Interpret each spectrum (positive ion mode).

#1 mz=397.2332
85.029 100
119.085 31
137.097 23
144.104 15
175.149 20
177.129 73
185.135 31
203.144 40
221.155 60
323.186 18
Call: Low-mass fragments fit 137.097 C9H13O+, 119.085 C9H11+, 85.029 C4H5O2+. Formula: undetermined. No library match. It comes off at 4.8 min.

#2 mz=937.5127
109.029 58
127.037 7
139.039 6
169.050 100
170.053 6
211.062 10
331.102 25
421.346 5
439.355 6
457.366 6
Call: Ion formula probably C49H77O17+. A better scan would help confirm this. Estimated probability 0.90. It comes off at 6.9 min.
Fragment ions: 421.346 C30H45O+; 331.102 C14H19O9+; 169.050 C8H9O4+; 139.039 C7H7O3+; 109.029 C6H5O2+

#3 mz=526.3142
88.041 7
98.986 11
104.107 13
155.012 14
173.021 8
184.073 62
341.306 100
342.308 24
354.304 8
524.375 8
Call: A weak lead: LPS 18:0, C24H48NO9P, [M+H]+. Estimated probability 0.58. It comes off at 7.5 min.
Fragment ions: 341.306 C21H41O3+ loss of C3H8NO6P; 184.073 C5H15NO4P+; 173.021 C3H10O6P+; 155.012 C3H8O5P+; 104.107 C5H14NO+

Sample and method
Source: Acinonyx jubatus
Acquired on: maXis
Sample: treatment: original diet (Special Beef); health: unhealthy; method: C18 positive ESI maXis; material: feces
Data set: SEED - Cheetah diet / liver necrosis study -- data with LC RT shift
